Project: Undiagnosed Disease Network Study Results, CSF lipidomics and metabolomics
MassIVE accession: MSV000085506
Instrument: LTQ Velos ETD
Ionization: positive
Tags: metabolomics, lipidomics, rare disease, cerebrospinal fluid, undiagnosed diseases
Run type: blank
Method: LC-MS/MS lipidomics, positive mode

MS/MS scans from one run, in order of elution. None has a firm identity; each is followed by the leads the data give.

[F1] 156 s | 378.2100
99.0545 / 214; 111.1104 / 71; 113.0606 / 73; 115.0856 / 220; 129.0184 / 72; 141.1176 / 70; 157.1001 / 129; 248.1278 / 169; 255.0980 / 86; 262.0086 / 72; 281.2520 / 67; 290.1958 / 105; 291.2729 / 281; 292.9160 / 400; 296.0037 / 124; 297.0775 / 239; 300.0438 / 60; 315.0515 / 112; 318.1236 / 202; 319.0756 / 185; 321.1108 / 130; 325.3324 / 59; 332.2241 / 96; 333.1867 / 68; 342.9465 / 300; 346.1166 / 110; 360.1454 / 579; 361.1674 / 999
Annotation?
By mass alone: 115.0856 C5H11N2O+, 113.0606 C6H9O2+.

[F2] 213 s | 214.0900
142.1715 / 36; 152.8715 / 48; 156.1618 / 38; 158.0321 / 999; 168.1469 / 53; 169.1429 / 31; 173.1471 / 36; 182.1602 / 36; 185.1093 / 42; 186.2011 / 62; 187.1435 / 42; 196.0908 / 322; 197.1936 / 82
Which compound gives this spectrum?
Ion formula probably C10H16NO2S+. Much of the strong signal is not assigned to this ion.

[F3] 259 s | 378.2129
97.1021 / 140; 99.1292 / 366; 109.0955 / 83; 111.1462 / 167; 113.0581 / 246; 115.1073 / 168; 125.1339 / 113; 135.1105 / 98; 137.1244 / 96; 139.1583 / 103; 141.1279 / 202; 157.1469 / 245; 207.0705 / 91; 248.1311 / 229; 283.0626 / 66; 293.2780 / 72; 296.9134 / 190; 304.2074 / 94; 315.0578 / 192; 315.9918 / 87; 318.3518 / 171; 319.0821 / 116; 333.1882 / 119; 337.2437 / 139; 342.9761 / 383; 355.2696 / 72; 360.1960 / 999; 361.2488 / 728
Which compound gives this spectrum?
By mass alone: 125.1339 C9H17+, 97.1021 C7H13+.

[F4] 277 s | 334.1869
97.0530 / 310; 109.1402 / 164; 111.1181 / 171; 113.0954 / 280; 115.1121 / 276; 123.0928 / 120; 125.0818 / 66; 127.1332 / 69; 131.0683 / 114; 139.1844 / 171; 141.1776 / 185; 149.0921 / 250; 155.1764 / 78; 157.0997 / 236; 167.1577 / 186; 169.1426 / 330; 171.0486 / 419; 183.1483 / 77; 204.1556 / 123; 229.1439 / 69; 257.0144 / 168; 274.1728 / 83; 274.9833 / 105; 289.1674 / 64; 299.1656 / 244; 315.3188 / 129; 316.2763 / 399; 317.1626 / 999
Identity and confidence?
By mass alone: 123.0928 C7H11N2+, 111.1181 C8H15+.

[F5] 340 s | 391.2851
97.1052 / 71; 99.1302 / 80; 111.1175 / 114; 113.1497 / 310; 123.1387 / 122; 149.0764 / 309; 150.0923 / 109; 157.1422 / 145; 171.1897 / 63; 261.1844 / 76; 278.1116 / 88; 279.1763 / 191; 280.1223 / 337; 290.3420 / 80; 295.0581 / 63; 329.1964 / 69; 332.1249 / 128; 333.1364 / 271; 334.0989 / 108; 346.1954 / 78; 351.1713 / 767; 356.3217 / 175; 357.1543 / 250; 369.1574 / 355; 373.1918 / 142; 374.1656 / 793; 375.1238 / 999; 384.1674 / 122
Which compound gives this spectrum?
By mass alone: 150.0923 C9H12NO+, 111.1175 C8H15+.

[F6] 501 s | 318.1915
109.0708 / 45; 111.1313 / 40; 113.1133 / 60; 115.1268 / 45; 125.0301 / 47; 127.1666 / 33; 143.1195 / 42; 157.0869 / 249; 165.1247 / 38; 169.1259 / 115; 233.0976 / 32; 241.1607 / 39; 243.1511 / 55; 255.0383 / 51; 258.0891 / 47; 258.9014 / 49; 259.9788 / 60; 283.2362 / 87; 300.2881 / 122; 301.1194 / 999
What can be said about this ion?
The ion is C15H28NO6+. A better scan would help confirm this. Much of the strong signal is not assigned to this ion.

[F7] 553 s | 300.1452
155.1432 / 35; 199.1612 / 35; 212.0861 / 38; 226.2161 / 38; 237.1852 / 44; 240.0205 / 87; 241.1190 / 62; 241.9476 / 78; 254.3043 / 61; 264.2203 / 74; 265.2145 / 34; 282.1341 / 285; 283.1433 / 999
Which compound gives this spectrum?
Tentative formulas, best first: C14H22NO6+ (36% of fragment height). Top candidate: [M+H]+ of C14H21NO6. Losses from the precursor: H2O to 282.1341.

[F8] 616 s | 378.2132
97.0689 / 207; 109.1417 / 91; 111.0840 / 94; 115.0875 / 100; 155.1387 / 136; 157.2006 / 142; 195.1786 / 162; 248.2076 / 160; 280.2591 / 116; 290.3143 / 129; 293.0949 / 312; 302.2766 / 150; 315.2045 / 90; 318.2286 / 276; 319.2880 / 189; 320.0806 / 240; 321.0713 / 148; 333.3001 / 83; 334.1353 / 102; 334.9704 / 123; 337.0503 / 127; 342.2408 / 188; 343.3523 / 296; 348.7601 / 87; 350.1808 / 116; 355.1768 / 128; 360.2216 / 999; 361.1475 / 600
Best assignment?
Losses from the precursor: C2H4 to 350.1808. By mass alone: 115.0875 C5H11N2O+.

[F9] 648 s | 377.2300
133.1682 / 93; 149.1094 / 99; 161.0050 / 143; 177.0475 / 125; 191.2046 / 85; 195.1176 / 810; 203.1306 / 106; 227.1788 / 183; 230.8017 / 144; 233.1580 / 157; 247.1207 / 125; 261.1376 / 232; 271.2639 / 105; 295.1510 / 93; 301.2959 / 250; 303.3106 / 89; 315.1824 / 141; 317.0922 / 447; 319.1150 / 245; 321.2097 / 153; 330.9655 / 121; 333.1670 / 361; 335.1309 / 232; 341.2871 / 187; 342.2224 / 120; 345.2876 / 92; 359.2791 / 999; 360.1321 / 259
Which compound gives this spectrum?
No confident match or formula.

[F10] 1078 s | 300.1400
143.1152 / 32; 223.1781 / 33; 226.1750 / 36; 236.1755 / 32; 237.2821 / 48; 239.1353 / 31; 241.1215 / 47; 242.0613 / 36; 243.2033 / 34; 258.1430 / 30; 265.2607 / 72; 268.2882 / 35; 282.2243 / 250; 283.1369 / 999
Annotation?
Tentative formulas, best first: C21H18NO+ (26% of fragment height).

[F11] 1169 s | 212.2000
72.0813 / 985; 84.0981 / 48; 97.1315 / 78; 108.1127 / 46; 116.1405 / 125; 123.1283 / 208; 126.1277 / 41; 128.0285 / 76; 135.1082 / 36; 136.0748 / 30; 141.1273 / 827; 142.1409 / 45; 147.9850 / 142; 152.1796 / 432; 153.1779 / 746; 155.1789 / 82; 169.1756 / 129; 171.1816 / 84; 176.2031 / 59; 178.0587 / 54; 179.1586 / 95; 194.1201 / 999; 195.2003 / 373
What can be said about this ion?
Losses from the precursor: C2H4O2 to 152.1796. By mass alone: 155.1789 C11H23+, 72.0813 C4H10N+.

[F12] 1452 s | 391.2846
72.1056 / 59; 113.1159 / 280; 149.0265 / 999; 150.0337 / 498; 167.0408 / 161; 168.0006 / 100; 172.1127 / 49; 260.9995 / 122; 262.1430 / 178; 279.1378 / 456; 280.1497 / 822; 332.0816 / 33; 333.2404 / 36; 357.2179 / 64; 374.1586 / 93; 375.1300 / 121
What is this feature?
Ion formula probably C24H39O4+. Much of the strong signal is not assigned to this ion.

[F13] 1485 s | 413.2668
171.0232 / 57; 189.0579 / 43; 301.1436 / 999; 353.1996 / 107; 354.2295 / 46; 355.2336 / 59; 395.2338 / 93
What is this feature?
Ion formula probably C24H38NaO4+.
Assigned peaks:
301.1436: C16H22NaO4+
Structure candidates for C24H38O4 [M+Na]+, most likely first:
Diisooctyl phthalate, CC(C)CCCCCOC(=O)c1ccccc1C(=O)OCCCCCC(C)C 5%
Dioctyl Phthalate, CCCCCCCCOC(=O)c1ccccc1C(=O)OCCCCCCCC 5%
other 90%

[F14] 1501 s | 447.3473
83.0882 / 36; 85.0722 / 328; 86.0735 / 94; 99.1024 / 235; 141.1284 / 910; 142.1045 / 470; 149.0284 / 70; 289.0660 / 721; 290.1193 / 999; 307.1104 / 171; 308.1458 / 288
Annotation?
Ion formula probably C28H47O4+. Much of the strong signal is not assigned to this ion.
